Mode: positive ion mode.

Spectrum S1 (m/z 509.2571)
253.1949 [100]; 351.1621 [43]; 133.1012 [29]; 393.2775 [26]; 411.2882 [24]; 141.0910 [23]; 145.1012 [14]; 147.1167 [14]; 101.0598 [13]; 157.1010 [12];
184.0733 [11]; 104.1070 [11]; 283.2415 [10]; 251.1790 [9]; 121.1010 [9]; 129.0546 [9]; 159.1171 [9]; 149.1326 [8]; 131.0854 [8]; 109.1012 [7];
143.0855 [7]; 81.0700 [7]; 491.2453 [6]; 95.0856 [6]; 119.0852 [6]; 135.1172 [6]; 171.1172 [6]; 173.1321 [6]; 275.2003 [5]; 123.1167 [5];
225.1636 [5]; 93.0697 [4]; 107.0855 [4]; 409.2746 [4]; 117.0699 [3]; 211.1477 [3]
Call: By mass alone: 173.1321 C13H17+, 171.1172 C13H15+, 159.1171 C12H15+, 157.1010 C12H13+, 149.1326 C11H17+, 147.1167 C11H15+, 145.1012 C11H13+, 143.0855 C11H11+, 141.0910 C8H13O2+, 135.1172 C10H15+, 133.1012 C10H13+, 131.0854 C10H11+, 129.0546 C6H9O3+, 121.1010 C9H13+, 119.0852 C9H11+, 109.1012 C8H13+, 104.1070 C5H14NO+, 101.0598 C5H9O2+, 95.0856 C7H11+, 81.0700 C6H9+. Formula candidates: C28H37N4O3S+, score 0.21. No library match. Elutes at 13.9 min.

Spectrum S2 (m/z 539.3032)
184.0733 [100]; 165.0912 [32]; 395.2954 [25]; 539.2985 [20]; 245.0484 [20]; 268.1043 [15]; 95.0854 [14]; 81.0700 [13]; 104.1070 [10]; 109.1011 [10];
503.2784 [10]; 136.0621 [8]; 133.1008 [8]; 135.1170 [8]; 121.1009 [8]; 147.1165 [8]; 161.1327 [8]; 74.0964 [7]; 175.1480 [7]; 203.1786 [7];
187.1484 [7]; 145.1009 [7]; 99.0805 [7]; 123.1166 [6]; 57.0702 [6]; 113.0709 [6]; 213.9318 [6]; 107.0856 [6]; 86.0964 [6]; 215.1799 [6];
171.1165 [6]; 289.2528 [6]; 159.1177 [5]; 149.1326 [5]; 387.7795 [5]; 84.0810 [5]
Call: By mass alone: 171.1165 C13H15+, 165.0912 C10H13O2+, 161.1327 C12H17+, 149.1326 C11H17+, 147.1165 C11H15+, 145.1009 C11H13+, 136.0621 C5H6N5+, 135.1170 C10H15+, 133.1008 C10H13+, 123.1166 C9H15+, 121.1009 C9H13+, 113.0709 C5H9N2O+, 109.1011 C8H13+, 107.0856 C8H11+, 104.1070 C5H14NO+, 99.0805 C6H11O+, 95.0854 C7H11+, 86.0964 C5H12N+, 84.0810 C5H10N+, 81.0700 C6H9+, 74.0964 C4H12N+, 57.0702 C4H9+. Formula: undetermined. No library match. Elutes at 13.9 min.

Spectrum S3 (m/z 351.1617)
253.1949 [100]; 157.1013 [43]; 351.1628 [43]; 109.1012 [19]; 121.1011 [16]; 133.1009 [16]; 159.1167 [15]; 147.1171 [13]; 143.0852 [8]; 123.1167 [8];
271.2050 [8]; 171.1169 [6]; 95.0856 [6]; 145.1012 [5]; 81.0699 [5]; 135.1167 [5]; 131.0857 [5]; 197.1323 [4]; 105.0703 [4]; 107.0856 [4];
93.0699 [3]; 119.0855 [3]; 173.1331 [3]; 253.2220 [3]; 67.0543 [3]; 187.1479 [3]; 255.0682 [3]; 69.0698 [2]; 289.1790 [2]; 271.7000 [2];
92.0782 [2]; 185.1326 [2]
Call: Best ion formula, uncertain: C19H27O4S+. Elutes at 13.9 min.
Peak formulas, by exact mass: 351.1628 C19H27O4S+ (precursor) | 271.2050 C19H27O+ (SO3 lost) | 253.1949 C19H25+ (H2O4S lost) | 197.1323 C15H17+ (C4H10O4S lost) | 171.1169 C13H15+ (C6H12O4S lost) | 159.1167 C12H15+ (C7H12O4S lost) | 157.1013 C12H13+ (C7H14O4S lost) | 147.1171 C11H15+ | 145.1012 C11H13+ | 143.0852 C11H11+ | 135.1167 C10H15+ | 133.1009 C10H13+ | 131.0857 C10H11+ | 123.1167 C9H15+ | 121.1011 C9H13+ | 109.1012 C8H13+ | 95.0856 C7H11+ | 81.0699 C6H9+

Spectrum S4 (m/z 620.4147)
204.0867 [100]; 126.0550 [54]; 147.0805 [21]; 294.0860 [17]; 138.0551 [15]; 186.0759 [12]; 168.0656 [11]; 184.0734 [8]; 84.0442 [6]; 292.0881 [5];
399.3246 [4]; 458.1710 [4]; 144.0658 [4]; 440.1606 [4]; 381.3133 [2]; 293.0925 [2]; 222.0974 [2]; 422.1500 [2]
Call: Best ion formula, uncertain: C35H58NO8+. Elutes at 14.0 min.
Peak formulas, by exact mass: 399.3246 C27H43O2+ | 204.0867 C8H14NO5+ | 186.0759 C8H12NO4+ | 168.0656 C8H10NO3+ | 147.0805 C10H11O+ | 138.0551 C7H8NO2+ | 126.0550 C6H8NO2+ | 84.0442 C4H6NO+

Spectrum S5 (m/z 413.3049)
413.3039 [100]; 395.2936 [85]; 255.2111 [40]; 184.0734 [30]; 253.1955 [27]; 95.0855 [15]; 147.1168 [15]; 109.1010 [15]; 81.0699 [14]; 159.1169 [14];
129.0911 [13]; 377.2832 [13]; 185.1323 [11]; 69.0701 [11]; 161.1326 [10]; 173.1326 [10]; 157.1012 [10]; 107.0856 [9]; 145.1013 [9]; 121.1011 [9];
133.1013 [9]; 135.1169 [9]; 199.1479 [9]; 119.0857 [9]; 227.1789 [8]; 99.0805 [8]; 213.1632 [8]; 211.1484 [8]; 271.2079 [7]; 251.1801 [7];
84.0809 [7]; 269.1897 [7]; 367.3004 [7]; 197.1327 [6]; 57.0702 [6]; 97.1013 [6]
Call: Precursor loses H2O to 395.2936, 2 H2O to 377.2832. By mass alone: 173.1326 C13H17+, 161.1326 C12H17+, 159.1169 C12H15+, 157.1012 C12H13+, 147.1168 C11H15+, 145.1013 C11H13+, 135.1169 C10H15+, 133.1013 C10H13+, 129.0911 C7H13O2+, 121.1011 C9H13+, 119.0857 C9H11+, 109.1010 C8H13+, 107.0856 C8H11+, 99.0805 C6H11O+, 97.1013 C7H13+, 95.0855 C7H11+, 84.0809 C5H10N+, 81.0699 C6H9+, 69.0701 C5H9+, 57.0702 C4H9+. Formula: undetermined. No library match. Elutes at 14.0 min.

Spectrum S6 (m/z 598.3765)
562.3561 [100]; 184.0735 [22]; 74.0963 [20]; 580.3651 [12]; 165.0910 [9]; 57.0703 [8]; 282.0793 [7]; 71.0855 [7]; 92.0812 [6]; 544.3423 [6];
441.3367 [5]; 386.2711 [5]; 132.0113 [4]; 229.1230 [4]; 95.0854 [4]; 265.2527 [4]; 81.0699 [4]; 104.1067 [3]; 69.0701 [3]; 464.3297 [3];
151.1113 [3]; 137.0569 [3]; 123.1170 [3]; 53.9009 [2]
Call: Best ion formula, uncertain: C32H56NO7S+. Elutes at 14.0 min.
Peak formulas, by exact mass: 580.3651 C32H54NO6S+ (H2O lost) | 562.3561 C32H52NO5S+ (2 H2O lost) | 441.3367 C29H45O3+ (C3H11NO4S lost) | 386.2711 C21H40NO3S+ | 282.0793 C13H16NO4S+ | 265.2527 C18H33O+ | 229.1230 C15H17O2+ | 184.0735 C9H12O4+• | 165.0910 C10H13O2+ | 132.0113 C4H6NO2S+ | 95.0854 C7H11+ | 74.0963 C4H12N+ | 71.0855 C5H11+ | 57.0703 C4H9+

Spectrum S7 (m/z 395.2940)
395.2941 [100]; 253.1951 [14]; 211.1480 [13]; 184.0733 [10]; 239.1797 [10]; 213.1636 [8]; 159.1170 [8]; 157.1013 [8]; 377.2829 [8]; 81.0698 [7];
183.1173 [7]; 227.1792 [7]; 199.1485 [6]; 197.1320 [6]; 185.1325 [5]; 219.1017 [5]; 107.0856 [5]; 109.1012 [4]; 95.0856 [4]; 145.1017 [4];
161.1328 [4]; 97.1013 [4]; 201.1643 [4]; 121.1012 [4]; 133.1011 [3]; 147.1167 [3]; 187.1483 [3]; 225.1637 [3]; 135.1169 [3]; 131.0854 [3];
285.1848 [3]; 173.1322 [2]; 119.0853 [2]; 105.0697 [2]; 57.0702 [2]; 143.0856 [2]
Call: Precursor loses H2O to 377.2829. By mass alone: 173.1322 C13H17+, 161.1328 C12H17+, 159.1170 C12H15+, 157.1013 C12H13+, 147.1167 C11H15+, 145.1017 C11H13+, 143.0856 C11H11+, 135.1169 C10H15+, 133.1011 C10H13+, 131.0854 C10H11+, 121.1012 C9H13+, 119.0853 C9H11+, 109.1012 C8H13+, 107.0856 C8H11+, 105.0697 C8H9+, 97.1013 C7H13+, 95.0856 C7H11+, 81.0698 C6H9+, 57.0702 C4H9+. Formula: undetermined. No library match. Elutes at 14.0 min.

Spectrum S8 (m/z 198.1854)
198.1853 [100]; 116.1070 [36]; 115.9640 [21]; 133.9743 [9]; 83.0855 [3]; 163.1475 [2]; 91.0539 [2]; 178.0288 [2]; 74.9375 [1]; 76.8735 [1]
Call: Composition C12H24NO+; not identified further. A better scan would help confirm this. Elutes at 14.0 min.
Peak formulas, by exact mass: 198.1853 C12H24NO+ (precursor) | 163.1475 C12H19+ (H2O + NH3 lost) | 116.1070 C6H14NO+ (C6H10 lost) | 91.0539 C7H7+ (C5H17NO lost) | 83.0855 C6H11+ (C6H13NO lost)

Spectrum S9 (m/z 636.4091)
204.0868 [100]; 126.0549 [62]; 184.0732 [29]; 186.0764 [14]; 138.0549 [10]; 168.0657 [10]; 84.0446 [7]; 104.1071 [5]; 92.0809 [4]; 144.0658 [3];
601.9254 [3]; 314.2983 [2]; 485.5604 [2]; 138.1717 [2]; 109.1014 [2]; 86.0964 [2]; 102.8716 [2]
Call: Formula candidates: C35H58NO9+, score 0.62. If C35H58NO9+: fragments: 204.0868 C8H14NO5+, 186.0764 C8H12NO4+, 168.0657 C8H10NO3+. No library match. Elutes at 14.0 min.

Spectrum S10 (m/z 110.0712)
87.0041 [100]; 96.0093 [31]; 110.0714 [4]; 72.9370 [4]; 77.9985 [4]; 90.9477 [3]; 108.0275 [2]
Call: Best ion formula, uncertain: C5H8N3+. May be an in-source fragment. Much of the strong signal is not assigned to this ion. Elutes at 14.1 min.

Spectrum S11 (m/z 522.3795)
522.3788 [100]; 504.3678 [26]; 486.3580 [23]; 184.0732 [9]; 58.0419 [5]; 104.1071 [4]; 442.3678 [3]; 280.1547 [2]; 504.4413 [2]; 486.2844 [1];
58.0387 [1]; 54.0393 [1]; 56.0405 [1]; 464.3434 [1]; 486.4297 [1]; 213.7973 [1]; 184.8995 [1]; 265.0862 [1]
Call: Precursor loses 2 H2O to 486.3580. By mass alone: 104.1071 C5H14NO+. Formula: undetermined. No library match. Elutes at 14.1 min.

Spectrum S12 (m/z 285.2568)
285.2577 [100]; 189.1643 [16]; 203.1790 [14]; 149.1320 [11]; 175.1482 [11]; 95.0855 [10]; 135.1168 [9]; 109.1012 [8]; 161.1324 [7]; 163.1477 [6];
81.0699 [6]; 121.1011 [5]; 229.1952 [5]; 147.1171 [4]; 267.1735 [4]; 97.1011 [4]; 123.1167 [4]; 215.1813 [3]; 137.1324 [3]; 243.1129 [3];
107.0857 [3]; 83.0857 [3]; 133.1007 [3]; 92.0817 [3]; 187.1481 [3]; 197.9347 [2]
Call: [M+H-2H2O]+ of C21H36O2; best candidate, uncertain: pregnanediol, CC(O)C1CCC2C3CCC4CC(O)CCC4(C)C3CCC12C. Elutes at 14.1 min.
Peak formulas, by exact mass: 285.2577 C21H33+ (precursor) | 229.1952 C17H25+ (C4H8 lost) | 203.1790 C15H23+ (C6H10 lost) | 189.1643 C14H21+ (C7H12 lost) | 187.1481 C14H19+ (C7H14 lost) | 175.1482 C13H19+ (C8H14 lost) | 163.1477 C12H19+ (C9H14 lost) | 161.1324 C12H17+ (C9H16 lost) | 149.1320 C11H17+ (C10H16 lost) | 147.1171 C11H15+ (C10H18 lost) | 137.1324 C10H17+ (C11H16 lost) | 135.1168 C10H15+ (C11H18 lost) | 133.1007 C10H13+ (C11H20 lost) | 123.1167 C9H15+ (C12H18 lost) | 121.1011 C9H13+ (C12H20 lost) | 109.1012 C8H13+ (C13H20 lost) | 107.0857 C8H11+ (C13H22 lost) | 97.1011 C7H13+ (C14H20 lost) | 95.0855 C7H11+ (C14H22 lost) | 83.0857 C6H11+ | 81.0699 C6H9+
Structure candidates for C21H36O2 [M+H-2H2O]+, most likely first: pregnanediol, CC(O)C1CCC2C3CCC4CC(O)CCC4(C)C3CCC12C 0.51 | something else 0.49

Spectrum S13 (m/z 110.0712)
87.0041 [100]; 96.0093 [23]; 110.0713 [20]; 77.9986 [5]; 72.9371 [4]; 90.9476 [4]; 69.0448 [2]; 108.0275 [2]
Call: Best ion formula, uncertain: C5H8N3+. A better scan would help confirm this. Much of the strong signal is not assigned to this ion. Elutes at 14.2 min.

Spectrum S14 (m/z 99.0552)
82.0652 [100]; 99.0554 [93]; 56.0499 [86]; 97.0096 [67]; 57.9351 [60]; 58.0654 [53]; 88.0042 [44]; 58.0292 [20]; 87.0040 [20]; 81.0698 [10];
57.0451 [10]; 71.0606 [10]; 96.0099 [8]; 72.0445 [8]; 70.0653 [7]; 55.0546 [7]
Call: Ion C4H7N2O+, likely [M+H]+ of C4H6N2O; structure open. Elutes at 14.2 min.

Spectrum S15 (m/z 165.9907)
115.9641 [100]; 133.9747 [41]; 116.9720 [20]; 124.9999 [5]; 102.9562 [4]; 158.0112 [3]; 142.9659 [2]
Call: Reads as inorganic or metal-containing ion. Elutes at 14.2 min.

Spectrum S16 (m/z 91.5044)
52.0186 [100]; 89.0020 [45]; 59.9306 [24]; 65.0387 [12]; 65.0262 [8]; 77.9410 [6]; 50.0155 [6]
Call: Formula: undetermined. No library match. Elutes at 14.3 min.

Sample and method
Source: Homo sapiens
Material: meconium
Method: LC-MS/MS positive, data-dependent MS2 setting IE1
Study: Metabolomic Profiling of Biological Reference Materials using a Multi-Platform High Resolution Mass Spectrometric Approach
Keywords: Metabolomics, Biofluid
Accession: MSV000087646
